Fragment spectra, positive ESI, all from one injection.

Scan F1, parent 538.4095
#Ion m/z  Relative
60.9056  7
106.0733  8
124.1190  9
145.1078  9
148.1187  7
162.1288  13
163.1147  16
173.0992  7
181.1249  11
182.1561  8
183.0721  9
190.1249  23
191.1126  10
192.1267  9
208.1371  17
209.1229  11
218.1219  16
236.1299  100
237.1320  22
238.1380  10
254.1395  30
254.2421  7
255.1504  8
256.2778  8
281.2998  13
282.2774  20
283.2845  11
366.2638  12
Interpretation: Best ion formula, uncertain: C31H56NO6+. This scan alone may not settle the call. Eluted at 591 s.

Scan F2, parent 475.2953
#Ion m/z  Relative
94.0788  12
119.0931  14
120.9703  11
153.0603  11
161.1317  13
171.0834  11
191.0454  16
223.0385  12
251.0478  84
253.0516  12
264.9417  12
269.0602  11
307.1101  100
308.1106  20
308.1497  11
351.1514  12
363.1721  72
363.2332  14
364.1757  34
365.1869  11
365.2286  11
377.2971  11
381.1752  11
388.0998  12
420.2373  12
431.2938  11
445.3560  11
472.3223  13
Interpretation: Best ion formula, uncertain: C28H44O4P+. Eluted at 522 s.

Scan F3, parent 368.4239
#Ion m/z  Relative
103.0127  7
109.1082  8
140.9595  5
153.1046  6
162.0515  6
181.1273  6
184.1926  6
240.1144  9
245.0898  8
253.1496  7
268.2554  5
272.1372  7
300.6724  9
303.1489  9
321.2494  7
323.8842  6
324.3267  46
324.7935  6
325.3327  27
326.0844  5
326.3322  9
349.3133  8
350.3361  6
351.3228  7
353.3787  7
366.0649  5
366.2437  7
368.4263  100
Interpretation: Best ion formula, uncertain: C25H54N+. This scan alone may not settle the call. Eluted at 611 s.

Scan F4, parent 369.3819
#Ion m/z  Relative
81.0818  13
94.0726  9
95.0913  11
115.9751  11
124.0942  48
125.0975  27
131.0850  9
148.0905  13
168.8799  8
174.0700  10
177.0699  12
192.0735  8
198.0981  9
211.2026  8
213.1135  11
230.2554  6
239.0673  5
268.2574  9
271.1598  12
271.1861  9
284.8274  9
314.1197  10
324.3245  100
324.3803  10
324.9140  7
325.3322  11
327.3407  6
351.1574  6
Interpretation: Best ion formula, uncertain: C23H49N2O+. This scan alone may not settle the call. Eluted at 800 s.

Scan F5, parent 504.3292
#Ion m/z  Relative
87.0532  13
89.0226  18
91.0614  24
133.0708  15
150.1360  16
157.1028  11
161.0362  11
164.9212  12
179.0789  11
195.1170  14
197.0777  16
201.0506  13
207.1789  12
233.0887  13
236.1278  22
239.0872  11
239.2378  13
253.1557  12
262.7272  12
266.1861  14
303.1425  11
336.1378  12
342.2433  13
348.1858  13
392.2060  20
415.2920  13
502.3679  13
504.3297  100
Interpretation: Best ion formula, uncertain: C27H47NNaO6+. This scan alone may not settle the call. Eluted at 526 s.

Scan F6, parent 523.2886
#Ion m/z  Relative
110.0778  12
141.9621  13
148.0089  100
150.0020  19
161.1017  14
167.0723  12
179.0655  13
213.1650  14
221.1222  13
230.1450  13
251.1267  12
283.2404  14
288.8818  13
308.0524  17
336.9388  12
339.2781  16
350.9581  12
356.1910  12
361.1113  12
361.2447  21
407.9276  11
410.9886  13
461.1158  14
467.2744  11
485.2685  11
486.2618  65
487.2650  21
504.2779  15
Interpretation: Best ion formula, uncertain: C26H45NNaO6S+. What was isolated is the M+1 isotope of that ion. Eluted at 309 s.

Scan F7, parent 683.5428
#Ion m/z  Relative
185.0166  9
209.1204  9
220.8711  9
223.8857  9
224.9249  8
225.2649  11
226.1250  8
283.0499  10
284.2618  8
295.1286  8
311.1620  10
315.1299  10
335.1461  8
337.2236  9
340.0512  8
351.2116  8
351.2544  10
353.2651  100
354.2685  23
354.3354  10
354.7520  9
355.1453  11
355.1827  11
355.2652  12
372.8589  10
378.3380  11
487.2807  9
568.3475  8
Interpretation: The ion is C38H76NaO8+. This scan alone may not settle the call. (p = 0.93). Eluted at 504 s.
Annotated peaks: 355.2652 C24H35O2+ | 353.2651 C19H38NaO4+ | 351.2544 C21H35O4+ | 337.2236 C16H33O7+

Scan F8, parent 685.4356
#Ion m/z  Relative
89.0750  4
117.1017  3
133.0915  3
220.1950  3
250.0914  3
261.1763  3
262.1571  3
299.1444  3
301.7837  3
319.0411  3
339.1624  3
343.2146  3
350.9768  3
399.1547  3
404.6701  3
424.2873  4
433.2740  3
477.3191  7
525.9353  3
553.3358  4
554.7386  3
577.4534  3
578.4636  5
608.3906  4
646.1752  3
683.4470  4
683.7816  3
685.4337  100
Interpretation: The ion is C42H63NaO4P+. This ion alone may not settle the call. Eluted at 605 s.

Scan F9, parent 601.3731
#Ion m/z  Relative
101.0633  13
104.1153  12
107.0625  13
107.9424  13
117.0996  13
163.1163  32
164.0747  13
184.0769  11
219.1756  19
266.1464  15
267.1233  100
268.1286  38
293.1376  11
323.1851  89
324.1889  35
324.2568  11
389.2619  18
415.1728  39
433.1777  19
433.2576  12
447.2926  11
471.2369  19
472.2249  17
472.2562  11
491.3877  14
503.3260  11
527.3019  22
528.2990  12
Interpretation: Ion C35H53O8+, likely [M+H]+ of C35H52O8; structure open. Class: Benzene and substituted derivatives. This scan alone may not settle the call. (p = 0.74). Eluted at 517 s.
Annotated peaks: 527.3019 C31H43O7+ (loss of C4H10O) | 471.2369 C27H35O7+ | 447.2926 C23H43O8+ | 433.2576 C25H37O6+ | 415.1728 C23H27O7+ | 323.1851 C18H27O5+ | 293.1376 C16H21O5+ | 267.1233 C14H19O5+ | 219.1756 C15H23O+

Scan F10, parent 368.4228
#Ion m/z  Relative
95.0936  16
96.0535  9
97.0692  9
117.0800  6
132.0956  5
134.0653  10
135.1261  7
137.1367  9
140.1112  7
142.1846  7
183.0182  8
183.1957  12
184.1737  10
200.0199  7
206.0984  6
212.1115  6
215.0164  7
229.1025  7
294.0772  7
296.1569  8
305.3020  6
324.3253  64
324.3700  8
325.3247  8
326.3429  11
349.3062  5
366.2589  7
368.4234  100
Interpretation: Best ion formula, uncertain: C25H54N+. This scan alone may not settle the call. Much of the strong signal is not assigned to this ion. Eluted at 571 s.

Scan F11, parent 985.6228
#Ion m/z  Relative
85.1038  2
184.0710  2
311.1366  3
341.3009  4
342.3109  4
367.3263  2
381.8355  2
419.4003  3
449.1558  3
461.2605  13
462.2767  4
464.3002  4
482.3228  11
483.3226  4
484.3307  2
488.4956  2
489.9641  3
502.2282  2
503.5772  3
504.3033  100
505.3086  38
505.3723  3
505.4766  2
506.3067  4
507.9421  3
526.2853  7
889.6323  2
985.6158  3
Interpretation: Best ion formula, uncertain: C46H96N2NaO14P2+. (p = 0.78). Eluted at 446 s.

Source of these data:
Organism or sample type: Mus musculus
Acquired on: maXis
Preparation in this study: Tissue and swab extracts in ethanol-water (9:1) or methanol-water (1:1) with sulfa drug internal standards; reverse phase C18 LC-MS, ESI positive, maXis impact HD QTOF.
Health: healthy
Method: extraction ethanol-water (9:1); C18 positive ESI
Extract: ethanol-water (9:1)
Sex: female
Genotype: germ free
Project: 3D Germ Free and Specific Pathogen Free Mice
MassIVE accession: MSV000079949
